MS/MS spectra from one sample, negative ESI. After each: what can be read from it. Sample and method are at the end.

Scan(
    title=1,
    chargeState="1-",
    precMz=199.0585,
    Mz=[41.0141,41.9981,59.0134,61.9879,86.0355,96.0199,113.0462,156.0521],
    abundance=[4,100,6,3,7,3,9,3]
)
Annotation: Tentative composition C5H7N6O3-. Estimated probability 0.85. RT = 6.7 min Collision energy 35.
Fragment ions: 41.9981: CNO-

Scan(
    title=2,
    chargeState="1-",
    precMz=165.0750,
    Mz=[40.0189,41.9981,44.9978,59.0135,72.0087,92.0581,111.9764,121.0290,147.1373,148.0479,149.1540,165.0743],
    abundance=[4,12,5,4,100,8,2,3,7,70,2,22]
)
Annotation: [M-H]- of C9H11NO2, probably Phenylalanine, NC(Cc1ccccc1)C(=O)O. What was isolated is the M+1 isotope of that ion. Estimated probability 0.74. RT = 6.7 min Collision energy 35.

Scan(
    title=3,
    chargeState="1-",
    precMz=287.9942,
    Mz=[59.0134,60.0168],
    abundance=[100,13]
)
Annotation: Low-mass fragments fit 59.0134 C2H3O2-. Ranked ion formulas (unconfirmed): C8H8N3O5P2- (score 0.09, explains 50%). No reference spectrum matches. RT = 6.7 min Collision energy 35.

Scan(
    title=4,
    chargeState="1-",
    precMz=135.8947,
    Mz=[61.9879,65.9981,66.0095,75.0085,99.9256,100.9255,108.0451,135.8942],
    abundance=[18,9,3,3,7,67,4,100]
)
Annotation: Likely inorganic or metal-containing ion. Estimated probability 0.80. RT = 6.7 min Collision energy 35.

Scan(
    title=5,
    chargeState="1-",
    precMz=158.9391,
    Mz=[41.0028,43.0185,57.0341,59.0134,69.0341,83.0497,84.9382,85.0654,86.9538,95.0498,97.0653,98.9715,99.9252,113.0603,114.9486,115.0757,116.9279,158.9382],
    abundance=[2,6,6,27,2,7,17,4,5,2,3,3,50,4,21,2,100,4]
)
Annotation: Likely inorganic or metal-containing ion. Estimated probability 0.80. RT = 6.7 min Collision energy 35.

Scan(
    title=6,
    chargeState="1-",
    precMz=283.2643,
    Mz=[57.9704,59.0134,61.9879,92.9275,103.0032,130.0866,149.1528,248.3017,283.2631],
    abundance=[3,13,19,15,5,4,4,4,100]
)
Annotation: Tentative composition C18H35O2-. RT = 6.7 min Collision energy 35.

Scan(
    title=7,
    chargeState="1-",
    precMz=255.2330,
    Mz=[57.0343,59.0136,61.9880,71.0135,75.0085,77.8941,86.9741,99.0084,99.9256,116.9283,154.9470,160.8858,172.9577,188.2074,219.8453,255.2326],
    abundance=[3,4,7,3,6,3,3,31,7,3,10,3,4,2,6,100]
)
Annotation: Tentative composition C16H31O2-. RT = 6.7 min Collision energy 35.

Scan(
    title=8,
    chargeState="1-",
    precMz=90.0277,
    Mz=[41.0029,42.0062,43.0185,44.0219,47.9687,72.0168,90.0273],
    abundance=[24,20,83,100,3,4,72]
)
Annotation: The ion is C3H5O3-. What was isolated is the M+1 isotope of that ion. RT = 6.7 min Collision energy 35.

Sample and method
Source: Homo sapiens
Acquired on: Thermo Orbitrap Fusion Lumos Tribrid
Study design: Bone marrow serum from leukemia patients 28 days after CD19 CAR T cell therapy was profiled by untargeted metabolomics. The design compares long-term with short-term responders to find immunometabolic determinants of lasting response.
Time: day 28 after CAR T infusion
Method: HILIC negative
Clinical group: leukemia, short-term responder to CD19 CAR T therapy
Material: bone marrow serum
Treatment: CD19 CAR T cell therapy
Study: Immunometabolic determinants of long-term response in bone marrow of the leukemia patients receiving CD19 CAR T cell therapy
